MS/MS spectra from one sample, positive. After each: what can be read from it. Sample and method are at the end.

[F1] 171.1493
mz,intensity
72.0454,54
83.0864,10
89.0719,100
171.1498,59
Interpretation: Fragments with one fitting formula: 89.0719 C3H9N2O+, 83.0864 C6H11+, 72.0454 C3H6NO+. No confident formula. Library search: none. Retention time: 17.3 min.

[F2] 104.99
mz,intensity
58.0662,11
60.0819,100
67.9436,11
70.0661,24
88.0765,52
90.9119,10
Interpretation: No confident formula. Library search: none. Retention time: 17.1 min.

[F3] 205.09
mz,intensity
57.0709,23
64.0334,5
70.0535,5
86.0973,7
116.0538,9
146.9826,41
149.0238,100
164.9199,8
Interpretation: Fragments with one fitting formula: 57.0709 C4H9+. No confident formula. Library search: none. Retention time: 17.5 min.

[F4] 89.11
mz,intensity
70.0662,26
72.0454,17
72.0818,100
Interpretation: Fragments with one fitting formula: 72.0818 C4H10N+. No confident formula. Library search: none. Retention time: 17.2 min.

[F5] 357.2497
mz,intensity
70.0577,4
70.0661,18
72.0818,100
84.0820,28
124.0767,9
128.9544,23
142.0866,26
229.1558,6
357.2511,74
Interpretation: Fragments with one fitting formula: 84.0820 C5H10N+, 72.0818 C4H10N+, 70.0661 C4H8N+. No confident formula. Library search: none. Retention time: 16.9 min.

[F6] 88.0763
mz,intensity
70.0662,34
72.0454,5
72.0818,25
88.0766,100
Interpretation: Fragments with one fitting formula: 72.0818 C4H10N+, 72.0454 C3H6NO+, 70.0662 C4H8N+. No confident formula. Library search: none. Retention time: 17.2 min.

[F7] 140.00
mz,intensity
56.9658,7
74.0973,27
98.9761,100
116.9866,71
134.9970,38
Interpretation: Reads as inorganic or metal-containing ion. Retention time: 17.3 min.

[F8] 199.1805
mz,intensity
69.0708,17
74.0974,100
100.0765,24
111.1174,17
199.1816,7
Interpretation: Fragments with one fitting formula: 111.1174 C8H15+, 74.0974 C4H12N+, 69.0708 C5H9+. No confident formula. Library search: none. Retention time: 17.4 min.

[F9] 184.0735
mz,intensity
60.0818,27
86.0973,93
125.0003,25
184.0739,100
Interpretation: Fragments with one fitting formula: 86.0973 C5H12N+, 60.0818 C3H10N+. No confident formula. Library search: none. Retention time: 17.8 min.

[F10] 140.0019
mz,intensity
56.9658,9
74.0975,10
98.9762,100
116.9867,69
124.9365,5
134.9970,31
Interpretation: Reads as inorganic or metal-containing ion. This scan alone may not settle the call. Retention time: 17.8 min.

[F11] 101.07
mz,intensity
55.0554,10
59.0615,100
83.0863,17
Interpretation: Fragments with one fitting formula: 59.0615 C2H7N2+. No confident formula. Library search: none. Retention time: 17.2 min.

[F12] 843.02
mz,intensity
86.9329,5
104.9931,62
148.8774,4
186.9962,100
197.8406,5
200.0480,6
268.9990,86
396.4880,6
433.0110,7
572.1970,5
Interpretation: Probably not a sample metabolite as such: salt cluster ion, C20H30O20Na11+. Retention time: 16.8 min.

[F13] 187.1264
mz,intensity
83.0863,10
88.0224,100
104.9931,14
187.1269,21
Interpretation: Fragments with one fitting formula: 83.0863 C6H11+. No confident formula. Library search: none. Retention time: 17.4 min.

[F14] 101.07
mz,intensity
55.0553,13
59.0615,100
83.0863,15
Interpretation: Fragments with one fitting formula: 59.0615 C2H7N2+. No confident formula. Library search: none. Retention time: 17.5 min.

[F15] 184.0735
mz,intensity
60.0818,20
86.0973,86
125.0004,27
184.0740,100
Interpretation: Fragments with one fitting formula: 86.0973 C5H12N+, 60.0818 C3H10N+. No confident formula. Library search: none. Retention time: 17.2 min.

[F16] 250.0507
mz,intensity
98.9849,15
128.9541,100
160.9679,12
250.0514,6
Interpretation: Reads as inorganic or metal-containing ion. This scan alone may not settle the call. Retention time: 16.9 min.

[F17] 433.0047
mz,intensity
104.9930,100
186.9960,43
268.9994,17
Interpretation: Probably not a sample metabolite as such: salt cluster ion, C10H15O10Na6+. Retention time: 16.8 min.

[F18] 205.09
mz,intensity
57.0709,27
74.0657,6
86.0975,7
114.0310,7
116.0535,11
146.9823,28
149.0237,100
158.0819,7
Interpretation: Tentative composition C8H14NO5+. What was isolated is the M+1 isotope of that ion. Retention time: 17.8 min.

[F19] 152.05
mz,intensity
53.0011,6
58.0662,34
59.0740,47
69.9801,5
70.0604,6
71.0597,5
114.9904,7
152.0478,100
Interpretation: Fragments with one fitting formula: 71.0597 C3H7N2+, 58.0662 C3H8N+. No confident formula. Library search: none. Retention time: 17.1 min.

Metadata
Sample origin: Nocardioides_sp
Mass spectrometer: Q Exactive
Preparation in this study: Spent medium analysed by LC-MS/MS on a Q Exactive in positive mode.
Sample metadata: material: spent medium; treatment: bacterial isolate incubation in plant exudates; method: Q Exactive, positive mode, LC-MS/MS; strain: URHA0020
Project: Avena isolates exudates uptake
